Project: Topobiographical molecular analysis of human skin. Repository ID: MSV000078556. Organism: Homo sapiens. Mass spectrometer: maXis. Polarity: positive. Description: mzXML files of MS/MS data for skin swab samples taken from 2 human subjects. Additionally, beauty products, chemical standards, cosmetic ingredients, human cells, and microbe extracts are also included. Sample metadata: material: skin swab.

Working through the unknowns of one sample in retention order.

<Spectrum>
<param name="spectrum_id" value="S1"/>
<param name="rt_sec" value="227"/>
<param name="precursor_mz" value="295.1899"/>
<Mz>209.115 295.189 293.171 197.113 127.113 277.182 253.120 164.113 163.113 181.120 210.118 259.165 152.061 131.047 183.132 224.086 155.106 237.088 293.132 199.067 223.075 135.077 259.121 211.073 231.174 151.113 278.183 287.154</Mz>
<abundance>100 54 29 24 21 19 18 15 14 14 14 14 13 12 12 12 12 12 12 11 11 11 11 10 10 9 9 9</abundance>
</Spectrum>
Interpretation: Tentative composition C17H27O4+. A better scan would help confirm this.

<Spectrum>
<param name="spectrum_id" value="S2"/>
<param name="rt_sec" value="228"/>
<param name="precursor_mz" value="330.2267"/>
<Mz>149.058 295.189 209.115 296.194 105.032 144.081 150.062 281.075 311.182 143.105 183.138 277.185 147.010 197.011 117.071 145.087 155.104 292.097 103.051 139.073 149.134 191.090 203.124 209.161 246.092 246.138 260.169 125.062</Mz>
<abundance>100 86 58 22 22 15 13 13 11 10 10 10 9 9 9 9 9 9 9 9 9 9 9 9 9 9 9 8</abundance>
<label>"C9H9O2+ (C8H23NO3 lost)" "C17H27O4+ (H2O + NH3 lost)" "" "" "C7H5O+" "" "" "" "" "C8H15O2+ (C9H17NO3 lost)" "C11H19O2+ (C6H13NO3 lost)" "" "" "" "C9H9+" "" "C9H15O2+ (C8H17NO3 lost)" "" "" "C8H11O2+ (C9H21NO3 lost)" "" "C8H15O5+ (C9H17N lost)" "" "" "" "" "" ""</label>
</Spectrum>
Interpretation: Tentative composition C17H32NO5+. A better scan would help confirm this. Confidence 0.73.

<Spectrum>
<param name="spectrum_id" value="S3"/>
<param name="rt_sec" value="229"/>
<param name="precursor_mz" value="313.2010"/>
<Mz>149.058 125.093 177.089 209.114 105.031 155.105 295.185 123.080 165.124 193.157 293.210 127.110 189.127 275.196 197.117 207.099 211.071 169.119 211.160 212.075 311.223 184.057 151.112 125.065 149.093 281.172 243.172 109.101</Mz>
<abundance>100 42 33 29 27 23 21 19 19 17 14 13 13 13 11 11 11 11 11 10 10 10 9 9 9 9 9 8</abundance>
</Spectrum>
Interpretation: Tentative composition C17H29O5+. A better scan would help confirm this.

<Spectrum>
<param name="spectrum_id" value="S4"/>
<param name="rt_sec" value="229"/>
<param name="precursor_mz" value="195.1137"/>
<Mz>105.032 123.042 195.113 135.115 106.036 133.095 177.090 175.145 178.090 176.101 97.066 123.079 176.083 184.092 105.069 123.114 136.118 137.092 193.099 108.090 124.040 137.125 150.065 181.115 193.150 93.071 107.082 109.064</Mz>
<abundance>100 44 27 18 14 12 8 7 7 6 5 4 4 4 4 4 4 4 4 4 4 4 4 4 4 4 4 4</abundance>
<label>"C7H5O+ (C3H10N2O lost)" "C7H7O2+ (C3H8N2 lost)" "C10H15N2O2+ precursor" "" "" "" "" "" "" "" "C6H9O+ (C4H6N2O lost)" "C8H11O+ (C2H4N2O lost)" "" "" "C8H9+ (C2H6N2O2 lost)" "C9H15+ (CN2O2 lost)" "" "" "" "" "" "" "" "" "" "" "" ""</label>
</Spectrum>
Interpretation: Tentative composition C10H15N2O2+. A better scan would help confirm this. Confidence 0.69.

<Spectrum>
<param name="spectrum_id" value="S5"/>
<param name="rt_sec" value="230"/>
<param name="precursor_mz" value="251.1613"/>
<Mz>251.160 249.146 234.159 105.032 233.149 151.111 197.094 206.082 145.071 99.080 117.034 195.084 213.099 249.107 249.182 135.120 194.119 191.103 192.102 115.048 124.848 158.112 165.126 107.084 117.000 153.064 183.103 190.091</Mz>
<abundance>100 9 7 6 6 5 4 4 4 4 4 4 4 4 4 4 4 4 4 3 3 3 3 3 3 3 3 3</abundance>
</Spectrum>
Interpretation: Tentative composition C15H23O3+. A better scan would help confirm this.

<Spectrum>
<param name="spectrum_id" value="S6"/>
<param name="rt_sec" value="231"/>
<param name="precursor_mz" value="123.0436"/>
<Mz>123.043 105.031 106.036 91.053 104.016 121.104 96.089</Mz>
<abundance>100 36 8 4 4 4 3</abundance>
<label>"C7H7O2+ precursor" "C7H5O+ (H2O lost)" "" "" "" "" ""</label>
</Spectrum>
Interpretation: Likely formula C7H6O2 ([M+H]+, ion C7H7O2+). Confidence 0.85.

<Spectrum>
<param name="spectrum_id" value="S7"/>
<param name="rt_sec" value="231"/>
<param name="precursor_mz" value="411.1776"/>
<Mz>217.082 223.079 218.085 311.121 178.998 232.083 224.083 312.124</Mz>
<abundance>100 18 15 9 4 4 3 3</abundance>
<label>"" "" "" "C17H20NaO4+ (C5H8O2 lost)" "" "" "" ""</label>
</Spectrum>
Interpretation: Tentative composition C22H28NaO6+. Confidence 0.69.

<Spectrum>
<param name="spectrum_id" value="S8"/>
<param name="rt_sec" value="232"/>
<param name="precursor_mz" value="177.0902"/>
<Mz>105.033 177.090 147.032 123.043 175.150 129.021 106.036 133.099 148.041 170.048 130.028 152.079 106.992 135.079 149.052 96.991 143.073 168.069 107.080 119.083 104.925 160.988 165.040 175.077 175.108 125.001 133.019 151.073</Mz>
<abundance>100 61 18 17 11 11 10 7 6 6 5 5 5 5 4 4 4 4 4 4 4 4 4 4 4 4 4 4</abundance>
<label>"C7H5O+ (C4H8O lost)" "C11H13O2+ precursor" "" "C7H7O2+ (C4H6 lost)" "" "" "" "C10H13+ (CO2 lost)" "" "" "" "" "" "C9H11O+ (C2H2O lost)" "" "" "" "" "" "C9H11+ (C2H2O2 lost)" "" "" "" "" "" "" "" ""</label>
</Spectrum>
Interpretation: Tentative composition C11H13O2+. A better scan would help confirm this. Confidence 0.70.

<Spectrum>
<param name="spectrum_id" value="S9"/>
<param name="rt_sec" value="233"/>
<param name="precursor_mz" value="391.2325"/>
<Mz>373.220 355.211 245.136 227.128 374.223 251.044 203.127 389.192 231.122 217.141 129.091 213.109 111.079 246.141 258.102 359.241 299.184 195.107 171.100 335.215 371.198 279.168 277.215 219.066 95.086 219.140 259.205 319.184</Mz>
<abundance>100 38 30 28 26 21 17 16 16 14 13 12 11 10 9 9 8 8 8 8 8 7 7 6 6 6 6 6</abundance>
<label>"C19H33O7+ (H2O lost)" "C19H31O6+ (2 H2O lost)" "C12H21O5+ (C7H14O3 lost)" "C12H19O4+ (C7H16O4 lost)" "" "" "C10H19O4+ (C9H16O4 lost)" "" "C11H19O5+ (C8H16O3 lost)" "C11H21O4+ (C8H14O4 lost)" "C7H13O2+" "C11H17O4+ (C8H18O4 lost)" "C7H11O+" "" "" "" "C16H27O5+ (C3H8O3 lost)" "" "C9H15O3+" "" "" "" "C18H29O2+ (CH6O6 lost)" "" "C7H11+" "" "C18H27O+ (CH8O7 lost)" ""</label>
</Spectrum>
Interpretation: Tentative composition C19H35O8+.

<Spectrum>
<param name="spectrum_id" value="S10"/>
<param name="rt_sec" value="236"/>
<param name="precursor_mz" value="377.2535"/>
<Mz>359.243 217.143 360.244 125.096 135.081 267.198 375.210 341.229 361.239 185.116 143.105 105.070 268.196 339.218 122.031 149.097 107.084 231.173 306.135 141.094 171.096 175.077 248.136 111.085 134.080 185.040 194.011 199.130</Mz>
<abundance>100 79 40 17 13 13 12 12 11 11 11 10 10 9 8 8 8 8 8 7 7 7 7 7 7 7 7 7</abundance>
<label>"C19H35O6+ (H2O lost)" "C11H21O4+ (C8H16O3 lost)" "" "C8H13O+" "C9H11O+" "" "" "C19H33O5+ (2 H2O lost)" "" "C10H17O3+ (C9H20O4 lost)" "C8H15O2+" "C8H9+" "" "" "" "" "C8H11+" "C16H23O+ (C3H14O6 lost)" "" "" "" "" "" "" "" "" "" "C11H19O3+ (C8H18O4 lost)"</label>
</Spectrum>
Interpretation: Tentative composition C19H37O7+.

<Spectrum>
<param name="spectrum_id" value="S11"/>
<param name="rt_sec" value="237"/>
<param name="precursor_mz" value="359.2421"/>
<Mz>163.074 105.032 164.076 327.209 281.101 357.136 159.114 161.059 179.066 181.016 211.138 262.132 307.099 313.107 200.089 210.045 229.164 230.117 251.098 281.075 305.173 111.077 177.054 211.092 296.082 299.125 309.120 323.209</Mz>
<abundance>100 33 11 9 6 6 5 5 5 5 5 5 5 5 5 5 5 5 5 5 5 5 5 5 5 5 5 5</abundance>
<label>"C10H11O2+ (C9H24O4 lost)" "C7H5O+" "" "" "" "" "" "C10H9O2+ (C9H26O4 lost)" "" "" "" "" "" "" "" "" "" "" "" "" "" "" "C10H9O3+ (C9H26O3 lost)" "" "" "" "" ""</label>
</Spectrum>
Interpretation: Tentative composition C19H35O6+. This ion alone may not settle the call. Confidence 0.88.

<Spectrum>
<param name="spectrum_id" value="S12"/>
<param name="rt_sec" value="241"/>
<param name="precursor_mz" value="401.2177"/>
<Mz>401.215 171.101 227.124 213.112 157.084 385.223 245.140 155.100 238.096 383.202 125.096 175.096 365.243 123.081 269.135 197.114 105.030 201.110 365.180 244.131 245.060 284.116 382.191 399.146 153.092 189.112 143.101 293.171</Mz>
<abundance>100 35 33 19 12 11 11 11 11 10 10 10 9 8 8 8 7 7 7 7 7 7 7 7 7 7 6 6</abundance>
<label>"C20H33O8+ precursor" "C9H15O3+" "C12H19O4+ (C8H14O4 lost)" "C11H17O4+ (C9H16O4 lost)" "C8H13O3+" "" "C12H21O5+ (C8H12O3 lost)" "" "" "C20H31O7+ (H2O lost)" "C8H13O+" "C8H15O4+" "" "C8H11O+" "C14H21O5+ (C6H12O3 lost)" "C11H17O3+" "" "C10H17O4+" "" "" "" "" "" "" "C9H13O2+" "C9H17O4+" "" "C17H25O4+ (C3H8O4 lost)"</label>
</Spectrum>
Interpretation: Tentatively (AA-BD)2 cylic, O=C1CCCCC(=O)OCCCCOC(=O)CCCCC(=O)OCCCCO1 or a related isomer (C20H32O8, [M+H]+). A better scan would help confirm this. Confidence 0.61.
Ranked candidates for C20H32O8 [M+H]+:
(AA-BD)2 cylic, O=C1CCCCC(=O)OCCCCOC(=O)CCCCC(=O)OCCCCO1, p=23%
1,4,13,16-tetraoxacyclotetracosane-5,12,17,24-tetrone, O=C1CCCCCCC(=O)OCCOC(=O)CCCCCCC(=O)OCCO1, p=9%
1,6,13,18-tetraoxacyclotetracosane-2,5,14,17-tetrone, O=C1CCC(=O)OCCCCCCOC(=O)CCC(=O)OCCCCCCO1, p=3%
none of these, p=65%

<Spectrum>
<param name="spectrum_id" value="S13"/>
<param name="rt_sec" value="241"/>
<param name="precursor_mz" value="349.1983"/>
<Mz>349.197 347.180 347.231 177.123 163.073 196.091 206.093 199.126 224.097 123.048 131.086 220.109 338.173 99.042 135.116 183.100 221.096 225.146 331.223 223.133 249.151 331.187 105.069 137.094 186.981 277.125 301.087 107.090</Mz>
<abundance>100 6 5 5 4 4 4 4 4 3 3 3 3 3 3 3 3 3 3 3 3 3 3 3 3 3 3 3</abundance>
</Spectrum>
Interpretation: Tentative composition C18H30NaO5+. This ion alone may not settle the call.

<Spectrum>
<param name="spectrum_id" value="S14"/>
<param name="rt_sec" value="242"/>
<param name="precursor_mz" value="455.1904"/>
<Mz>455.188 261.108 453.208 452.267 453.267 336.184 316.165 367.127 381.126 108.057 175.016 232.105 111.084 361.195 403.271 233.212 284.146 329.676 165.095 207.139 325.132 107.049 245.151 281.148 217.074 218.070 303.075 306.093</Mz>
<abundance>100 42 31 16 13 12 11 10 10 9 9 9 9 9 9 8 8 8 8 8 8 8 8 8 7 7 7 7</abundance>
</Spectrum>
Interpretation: Tentative composition C20H32NaO10+. This ion alone may not settle the call.

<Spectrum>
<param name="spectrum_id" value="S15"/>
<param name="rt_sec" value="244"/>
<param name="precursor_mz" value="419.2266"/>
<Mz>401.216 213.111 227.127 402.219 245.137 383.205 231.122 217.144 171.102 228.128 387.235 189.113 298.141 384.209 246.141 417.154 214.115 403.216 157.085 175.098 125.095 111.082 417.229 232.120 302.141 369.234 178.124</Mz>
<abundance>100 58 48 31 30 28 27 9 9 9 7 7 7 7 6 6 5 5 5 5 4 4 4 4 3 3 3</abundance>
<label>"C20H33O8+ (H2O lost)" "C11H17O4+" "C12H19O4+ (C8H16O5 lost)" "" "C12H21O5+ (C8H14O4 lost)" "C20H31O7+ (2 H2O lost)" "C11H19O5+ (C9H16O4 lost)" "C11H21O4+" "C9H15O3+" "" "" "C9H17O4+" "" "" "" "" "" "" "C8H13O3+" "C8H15O4+" "C8H13O+" "" "" "" "" "" ""</label>
</Spectrum>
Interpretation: Tentative composition C20H35O9+.
